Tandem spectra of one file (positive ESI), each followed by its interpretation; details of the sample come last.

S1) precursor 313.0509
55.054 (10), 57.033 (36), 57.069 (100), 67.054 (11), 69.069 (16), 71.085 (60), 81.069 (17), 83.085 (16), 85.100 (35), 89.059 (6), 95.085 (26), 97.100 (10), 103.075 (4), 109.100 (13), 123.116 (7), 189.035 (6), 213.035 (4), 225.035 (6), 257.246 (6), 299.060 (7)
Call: Tentative composition C12H14ClN4O2S+. The call may need more than this one scan. Confidence 0.67. Retention time: 3.2 min.
Chance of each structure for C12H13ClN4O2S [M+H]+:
  Cc1cc(C)nc(NS(=O)(=O)c2ccc(N)c(Cl)c2)n1, p=39%
  Cc1cc(C)nc(NS(=O)(=O)c2ccc(N)cc2Cl)n1, p=3%
  other, p=58%
Peaks:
  109.100: C8H13+
  103.075: C5H11O2+
  95.085: C7H11+
  83.085: C6H11+
  81.069: C6H9+
  71.085: C5H11+
  69.069: C5H9+
  67.054: C5H7+
  57.069: C4H9+
  57.033: C3H5O+
  55.054: C4H7+

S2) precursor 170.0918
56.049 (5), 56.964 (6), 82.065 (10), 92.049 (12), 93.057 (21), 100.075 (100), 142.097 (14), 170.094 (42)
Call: C7H12N3O2+; most likely C7H11N3O2 as [M+H]+. No structure assigned. Confidence 0.76. Retention time: 3.2 min.
Peaks:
  142.097: C6H12N3O+ loss of CO
  100.075: C5H10NO+ loss of C2H2N2O
  93.057: C6H7N+•
  92.049: C6H6N+ loss of CH6N2O2
  82.065: C5H8N+ loss of C2H4N2O2
  56.049: C3H6N+ loss of C4H6N2O2

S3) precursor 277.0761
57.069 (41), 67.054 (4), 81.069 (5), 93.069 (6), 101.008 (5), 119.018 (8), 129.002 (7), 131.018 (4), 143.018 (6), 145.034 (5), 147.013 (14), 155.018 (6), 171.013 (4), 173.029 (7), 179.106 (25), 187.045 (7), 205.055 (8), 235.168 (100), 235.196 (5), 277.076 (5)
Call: Fragments with one fitting formula: 57.069 C4H9+. Formula: undetermined. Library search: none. Retention time: 3.2 min.

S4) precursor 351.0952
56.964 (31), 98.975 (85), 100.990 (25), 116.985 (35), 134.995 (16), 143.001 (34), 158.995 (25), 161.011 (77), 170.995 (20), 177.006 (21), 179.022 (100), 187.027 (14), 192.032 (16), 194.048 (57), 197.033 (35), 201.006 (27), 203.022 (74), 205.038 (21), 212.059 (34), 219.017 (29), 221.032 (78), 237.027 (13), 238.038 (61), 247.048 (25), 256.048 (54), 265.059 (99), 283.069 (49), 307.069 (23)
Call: Likely metal adduct ion. Confidence 0.68. Retention time: 3.2 min.

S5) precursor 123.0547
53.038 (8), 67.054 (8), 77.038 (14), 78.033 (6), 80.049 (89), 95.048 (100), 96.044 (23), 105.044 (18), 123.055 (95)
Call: Composition C6H7N2O+; not identified further. Class: Pyridines and derivatives. Confidence 1.00. Retention time: 3.2 min.
Peaks:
  123.055: C6H7N2O+ (precursor)
  105.044: C6H5N2+ loss of H2O
  96.044: C5H6NO+ loss of HCN
  80.049: C5H6N+ loss of HNCO
  78.033: C5H4N+ loss of CH3NO
  67.054: C5H7+ loss of CN2O
  53.038: C4H5+ loss of C2H2N2O

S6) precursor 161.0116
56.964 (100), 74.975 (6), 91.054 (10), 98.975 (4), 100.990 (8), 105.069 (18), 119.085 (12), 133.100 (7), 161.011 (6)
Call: Formula: undetermined. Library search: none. Retention time: 3.2 min.

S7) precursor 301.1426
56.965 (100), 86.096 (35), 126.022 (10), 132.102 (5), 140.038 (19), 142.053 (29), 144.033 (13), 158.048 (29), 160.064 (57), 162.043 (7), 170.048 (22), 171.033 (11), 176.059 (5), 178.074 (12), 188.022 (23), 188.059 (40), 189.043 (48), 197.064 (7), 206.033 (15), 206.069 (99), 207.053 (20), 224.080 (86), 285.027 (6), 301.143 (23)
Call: Probably not a sample metabolite as such: calcium adduct ion, CaC12H25N2O4+. Confidence 0.64. Retention time: 3.3 min.

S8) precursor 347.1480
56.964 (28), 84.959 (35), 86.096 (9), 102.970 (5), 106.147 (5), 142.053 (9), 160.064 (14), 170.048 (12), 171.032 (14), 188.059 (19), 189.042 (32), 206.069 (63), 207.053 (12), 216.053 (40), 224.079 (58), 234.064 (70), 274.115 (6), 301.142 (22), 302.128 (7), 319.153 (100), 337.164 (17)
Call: Probably not a sample metabolite as such: calcium adduct ion, CaC13H27N2O6+. Confidence 0.60. Retention time: 3.3 min.

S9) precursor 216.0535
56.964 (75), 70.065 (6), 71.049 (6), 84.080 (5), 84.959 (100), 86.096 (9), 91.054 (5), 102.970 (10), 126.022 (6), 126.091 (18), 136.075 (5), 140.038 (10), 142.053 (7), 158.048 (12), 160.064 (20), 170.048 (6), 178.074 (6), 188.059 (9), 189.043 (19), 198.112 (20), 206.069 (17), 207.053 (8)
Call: Probably not a sample metabolite as such: calcium adduct ion, CaC7H14NO4+. Confidence 0.66. Retention time: 3.3 min.

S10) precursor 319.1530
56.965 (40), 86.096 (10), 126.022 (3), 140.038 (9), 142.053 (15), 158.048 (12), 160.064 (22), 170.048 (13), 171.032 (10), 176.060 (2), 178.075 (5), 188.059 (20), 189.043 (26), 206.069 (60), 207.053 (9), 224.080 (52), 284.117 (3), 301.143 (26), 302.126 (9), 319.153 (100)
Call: Probably not a sample metabolite as such: calcium adduct ion, CaC13H26N3O2Na+. Confidence 0.53. Retention time: 3.3 min.

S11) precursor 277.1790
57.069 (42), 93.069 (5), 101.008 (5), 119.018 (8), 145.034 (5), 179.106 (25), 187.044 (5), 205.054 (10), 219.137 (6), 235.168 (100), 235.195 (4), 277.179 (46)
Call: C17H25O3+; most likely C17H24O3 as [M+H]+. No structure assigned. Confidence 0.79. Retention time: 3.3 min.
Chance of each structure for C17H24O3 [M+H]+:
  (2,6-ditert-butyl-4-formylphenyl) acetate, CC(=O)Oc1c(C(C)(C)C)cc(C=O)cc1C(C)(C)C, p=28%
  (2,4-ditert-butyl-6-formylphenyl) acetate, CC(=O)Oc1c(C=O)cc(C(C)(C)C)cc1C(C)(C)C, p=5%
  (3,6-ditert-butyl-2-formylphenyl) acetate, CC(=O)Oc1c(C(C)(C)C)ccc(C(C)(C)C)c1C=O, p=3%
  CC(=O)OC=C1C=C(C(C)(C)C)C(=O)C(C(C)(C)C)=C1, p=3%
  other, p=61%
Peaks:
  277.179: C17H25O3+ (precursor)
  235.168: C15H23O2+ loss of C2H2O
  179.106: C11H15O2+ loss of C6H10O
  93.069: C7H9+ loss of C10H16O3
  57.069: C4H9+

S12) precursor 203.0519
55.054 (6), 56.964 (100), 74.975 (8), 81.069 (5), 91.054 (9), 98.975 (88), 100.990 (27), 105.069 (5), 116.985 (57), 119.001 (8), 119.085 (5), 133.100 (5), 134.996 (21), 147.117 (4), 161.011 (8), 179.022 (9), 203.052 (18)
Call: Fragments with one fitting formula: 105.069 C8H9+, 91.054 C7H7+. Formula: undetermined. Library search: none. Retention time: 3.3 min.

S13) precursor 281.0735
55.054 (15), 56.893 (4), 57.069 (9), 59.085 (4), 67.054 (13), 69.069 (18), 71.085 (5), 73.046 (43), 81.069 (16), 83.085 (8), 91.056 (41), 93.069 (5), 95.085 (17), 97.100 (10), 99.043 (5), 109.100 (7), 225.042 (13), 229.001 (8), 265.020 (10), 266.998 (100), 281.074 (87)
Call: Likely siloxane background ion. Confidence 0.95. Retention time: 3.3 min.

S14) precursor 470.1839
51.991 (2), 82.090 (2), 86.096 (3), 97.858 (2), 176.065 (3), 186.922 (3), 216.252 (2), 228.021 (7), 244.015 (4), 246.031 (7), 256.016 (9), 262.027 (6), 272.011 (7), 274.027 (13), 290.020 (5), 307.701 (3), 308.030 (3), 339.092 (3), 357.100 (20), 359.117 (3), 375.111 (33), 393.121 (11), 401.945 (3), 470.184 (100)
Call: Fragments with one fitting formula: 86.096 C5H12N+. Formula: undetermined. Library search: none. Retention time: 3.3 min.

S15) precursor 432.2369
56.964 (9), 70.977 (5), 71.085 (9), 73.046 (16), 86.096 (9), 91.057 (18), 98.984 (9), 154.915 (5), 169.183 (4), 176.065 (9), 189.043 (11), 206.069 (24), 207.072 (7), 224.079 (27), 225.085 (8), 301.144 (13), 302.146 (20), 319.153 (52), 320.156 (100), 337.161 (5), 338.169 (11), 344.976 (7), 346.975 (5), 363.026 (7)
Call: Fragments with one fitting formula: 86.096 C5H12N+, 71.085 C5H11+. Formula: undetermined. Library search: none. Retention time: 3.3 min.

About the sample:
Sample origin: Homo sapiens
MS platform: Orbitrap Fusion Lumos
Study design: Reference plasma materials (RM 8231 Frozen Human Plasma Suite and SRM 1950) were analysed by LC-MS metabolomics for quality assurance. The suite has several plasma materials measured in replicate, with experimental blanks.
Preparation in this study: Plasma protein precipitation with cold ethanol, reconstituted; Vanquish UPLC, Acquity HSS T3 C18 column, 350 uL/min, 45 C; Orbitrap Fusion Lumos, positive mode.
Method: C18 HSS T3, positive mode
Material: plasma (NIST RM 8231 suite)
Extract: cold ethanol protein precipitation
Group: suite 1 material C
Project: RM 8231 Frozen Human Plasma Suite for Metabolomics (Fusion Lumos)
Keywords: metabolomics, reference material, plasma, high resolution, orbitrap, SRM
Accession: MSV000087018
